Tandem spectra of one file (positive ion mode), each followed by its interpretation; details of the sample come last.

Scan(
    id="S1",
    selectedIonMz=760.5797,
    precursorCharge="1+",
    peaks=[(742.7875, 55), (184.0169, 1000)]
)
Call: The ion is C42H83NO8P+. A better scan would help confirm this. tR 75.5 min.

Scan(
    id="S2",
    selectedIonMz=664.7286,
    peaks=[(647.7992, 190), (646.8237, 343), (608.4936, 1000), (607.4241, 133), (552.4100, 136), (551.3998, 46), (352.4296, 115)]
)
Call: Likely inorganic or metal-containing ion. A better scan would help confirm this. Estimated probability 0.77. tR 75.5 min.

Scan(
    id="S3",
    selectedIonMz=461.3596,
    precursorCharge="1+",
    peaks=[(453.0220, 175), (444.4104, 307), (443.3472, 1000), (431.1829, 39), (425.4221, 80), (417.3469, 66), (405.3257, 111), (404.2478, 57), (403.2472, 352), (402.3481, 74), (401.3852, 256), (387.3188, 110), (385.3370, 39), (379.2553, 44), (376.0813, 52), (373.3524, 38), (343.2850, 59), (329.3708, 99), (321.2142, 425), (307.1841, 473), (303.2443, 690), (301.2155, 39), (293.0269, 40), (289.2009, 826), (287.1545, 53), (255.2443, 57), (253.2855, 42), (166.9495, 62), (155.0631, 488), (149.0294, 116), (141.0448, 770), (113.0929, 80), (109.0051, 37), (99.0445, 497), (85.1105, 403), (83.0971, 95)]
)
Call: Best ion formula, uncertain: C29H49O4+. A better scan would help confirm this. Much of the strong signal is not assigned to this ion. tR 75.8 min.

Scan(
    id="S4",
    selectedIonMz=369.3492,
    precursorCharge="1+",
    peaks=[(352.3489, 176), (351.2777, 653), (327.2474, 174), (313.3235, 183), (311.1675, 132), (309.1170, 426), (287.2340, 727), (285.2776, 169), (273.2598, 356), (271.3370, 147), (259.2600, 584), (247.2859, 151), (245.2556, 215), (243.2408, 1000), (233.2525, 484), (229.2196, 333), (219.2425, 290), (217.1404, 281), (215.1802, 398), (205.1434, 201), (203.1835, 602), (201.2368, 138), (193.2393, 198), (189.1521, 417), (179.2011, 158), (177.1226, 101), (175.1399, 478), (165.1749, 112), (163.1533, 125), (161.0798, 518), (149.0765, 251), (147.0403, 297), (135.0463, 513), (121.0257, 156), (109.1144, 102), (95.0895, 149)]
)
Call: The ion is C27H45+. A better scan would help confirm this. Much of the strong signal is not assigned to this ion. tR 75.8 min.

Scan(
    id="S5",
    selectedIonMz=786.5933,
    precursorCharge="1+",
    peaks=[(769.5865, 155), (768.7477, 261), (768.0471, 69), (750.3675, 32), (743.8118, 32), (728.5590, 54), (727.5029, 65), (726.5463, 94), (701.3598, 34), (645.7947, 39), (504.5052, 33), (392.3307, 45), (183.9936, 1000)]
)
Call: Best ion formula, uncertain: C44H85NO8P+. A better scan would help confirm this. Estimated probability 0.75. tR 75.9 min.
Peaks: m/z 728.5590 C41H79NO7P+ (C3H6O lost); m/z 392.3307 C28H42N+

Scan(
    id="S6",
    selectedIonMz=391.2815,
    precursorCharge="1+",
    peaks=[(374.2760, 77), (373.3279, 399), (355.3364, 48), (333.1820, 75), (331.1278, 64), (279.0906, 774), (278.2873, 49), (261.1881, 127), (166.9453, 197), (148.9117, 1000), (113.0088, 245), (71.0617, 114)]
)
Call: Best ion formula, uncertain: C24H39O4+. Much of the strong signal is not assigned to this ion. tR 76.0 min.

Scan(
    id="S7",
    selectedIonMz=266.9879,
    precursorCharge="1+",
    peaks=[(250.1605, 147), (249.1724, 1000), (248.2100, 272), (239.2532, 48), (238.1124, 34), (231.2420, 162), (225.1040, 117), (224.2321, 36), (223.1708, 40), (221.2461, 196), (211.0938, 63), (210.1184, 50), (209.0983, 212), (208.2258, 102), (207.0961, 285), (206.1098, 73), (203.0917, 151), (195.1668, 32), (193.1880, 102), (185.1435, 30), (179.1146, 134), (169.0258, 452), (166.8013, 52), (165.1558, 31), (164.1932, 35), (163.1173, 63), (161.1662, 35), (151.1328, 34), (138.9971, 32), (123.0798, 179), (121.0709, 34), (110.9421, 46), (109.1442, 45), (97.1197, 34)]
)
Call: Likely inorganic or metal-containing ion. A better scan would help confirm this. Estimated probability 0.78. tR 76.1 min.

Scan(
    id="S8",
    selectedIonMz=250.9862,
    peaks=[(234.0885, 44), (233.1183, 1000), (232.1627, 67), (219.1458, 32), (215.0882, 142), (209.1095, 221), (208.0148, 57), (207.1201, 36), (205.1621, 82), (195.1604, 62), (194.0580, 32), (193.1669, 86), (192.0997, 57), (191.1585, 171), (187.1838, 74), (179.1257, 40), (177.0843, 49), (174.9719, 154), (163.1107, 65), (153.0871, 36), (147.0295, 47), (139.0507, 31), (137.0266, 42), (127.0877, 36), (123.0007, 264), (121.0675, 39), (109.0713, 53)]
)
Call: Likely inorganic or metal-containing ion. A better scan would help confirm this. Estimated probability 0.78. tR 76.1 min.

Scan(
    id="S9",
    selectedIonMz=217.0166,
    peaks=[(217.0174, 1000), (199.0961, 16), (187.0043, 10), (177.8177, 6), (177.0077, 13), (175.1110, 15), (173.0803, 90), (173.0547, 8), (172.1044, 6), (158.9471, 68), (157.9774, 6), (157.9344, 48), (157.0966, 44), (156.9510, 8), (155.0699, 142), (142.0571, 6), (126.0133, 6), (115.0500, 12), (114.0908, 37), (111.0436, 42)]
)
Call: Low-mass fragments fit 111.0436 C6H7O2+. Formula: undetermined. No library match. tR 76.1 min.

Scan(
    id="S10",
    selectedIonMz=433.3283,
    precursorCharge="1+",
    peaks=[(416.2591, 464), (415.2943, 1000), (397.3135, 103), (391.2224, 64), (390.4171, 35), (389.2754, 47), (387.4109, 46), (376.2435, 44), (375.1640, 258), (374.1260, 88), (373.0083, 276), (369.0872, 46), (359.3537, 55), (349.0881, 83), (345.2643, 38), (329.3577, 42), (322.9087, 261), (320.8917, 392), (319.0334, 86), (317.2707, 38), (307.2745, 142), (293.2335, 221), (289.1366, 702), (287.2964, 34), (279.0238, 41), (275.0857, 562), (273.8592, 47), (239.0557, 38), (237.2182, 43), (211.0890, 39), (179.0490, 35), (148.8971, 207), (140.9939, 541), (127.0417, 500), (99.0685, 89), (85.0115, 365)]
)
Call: Best ion formula, uncertain: C27H45O4+. A better scan would help confirm this. Much of the strong signal is not assigned to this ion. tR 76.4 min.

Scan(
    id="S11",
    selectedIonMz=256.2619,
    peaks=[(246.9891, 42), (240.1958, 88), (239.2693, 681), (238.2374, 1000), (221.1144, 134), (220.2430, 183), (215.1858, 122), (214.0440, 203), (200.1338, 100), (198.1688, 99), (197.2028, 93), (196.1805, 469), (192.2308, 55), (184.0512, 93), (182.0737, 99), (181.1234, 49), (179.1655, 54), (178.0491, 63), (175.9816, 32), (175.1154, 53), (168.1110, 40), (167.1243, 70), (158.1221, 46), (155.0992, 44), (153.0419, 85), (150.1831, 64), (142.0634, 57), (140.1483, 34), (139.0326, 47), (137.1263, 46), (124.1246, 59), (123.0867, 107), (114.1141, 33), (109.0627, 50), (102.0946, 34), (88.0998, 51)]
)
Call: Best ion formula, uncertain: C16H34NO+. Much of the strong signal is not assigned to this ion. tR 76.4 min.

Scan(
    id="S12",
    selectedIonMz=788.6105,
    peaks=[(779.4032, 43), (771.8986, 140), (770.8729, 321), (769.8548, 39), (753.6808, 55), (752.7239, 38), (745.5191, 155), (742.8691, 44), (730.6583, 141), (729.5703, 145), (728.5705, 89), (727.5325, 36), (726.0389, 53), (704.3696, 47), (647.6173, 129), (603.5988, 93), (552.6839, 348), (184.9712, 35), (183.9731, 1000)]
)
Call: Best ion formula, uncertain: C44H87NO8P+. Much of the strong signal is not assigned to this ion. tR 76.4 min.

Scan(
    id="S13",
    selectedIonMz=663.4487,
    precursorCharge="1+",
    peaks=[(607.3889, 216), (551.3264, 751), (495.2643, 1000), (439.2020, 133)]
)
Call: Tentatively Tris(2,4-di-tert-butylphenyl)phosphate, CC(C)(C)c1ccc(OP(=O)(Oc2ccc(C(C)(C)C)cc2C(C)(C)C)Oc2ccc(C(C)(C)C)cc2C(C)(C)C)c(C(C)(C)C)c1 (C42H63O4P, [M+H]+). Class: Organic phosphoric acids and derivatives. Estimated probability 0.54. tR 76.5 min.
Peaks: m/z 607.3889 C38H56O4P+ (C4H8 lost); m/z 551.3264 C34H48O4P+ (C8H16 lost); m/z 495.2643 C30H40O4P+ (C12H24 lost); m/z 439.2020 C26H32O4P+
Candidates for C42H63O4P [M+H]+, with the chance of each: Tris(2,4-di-tert-butylphenyl)phosphate, CC(C)(C)c1ccc(OP(=O)(Oc2ccc(C(C)(C)C)cc2C(C)(C)C)Oc2ccc(C(C)(C)C)cc2C(C)(C)C)c(C(C)(C)C)c1 0.54; tris(3,5-ditert-butylphenyl) phosphate, CC(C)(C)c1cc(OP(=O)(Oc2cc(C(C)(C)C)cc(C(C)(C)C)c2)Oc2cc(C(C)(C)C)cc(C(C)(C)C)c2)cc(C(C)(C)C)c1 0.04; not listed 0.42

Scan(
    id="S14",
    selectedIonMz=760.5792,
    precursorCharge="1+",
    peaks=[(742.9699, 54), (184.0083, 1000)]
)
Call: The ion is C42H83NO8P+. tR 76.5 min.

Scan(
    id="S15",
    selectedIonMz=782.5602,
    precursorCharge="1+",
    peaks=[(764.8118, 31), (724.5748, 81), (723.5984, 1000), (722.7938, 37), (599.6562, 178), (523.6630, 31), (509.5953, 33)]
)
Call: The ion is C42H82NNaO8P+. A better scan would help confirm this. tR 76.7 min.

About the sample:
Organism: Homo sapiens
MS platform: LTQ Orbitrap Velos
Preparation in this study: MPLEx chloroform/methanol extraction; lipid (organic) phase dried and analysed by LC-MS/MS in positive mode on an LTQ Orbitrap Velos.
Material: Calu-3 2B4 cells
Method: lipidomics, positive mode
Treatment: mock infection
Time: 18 hours
Study: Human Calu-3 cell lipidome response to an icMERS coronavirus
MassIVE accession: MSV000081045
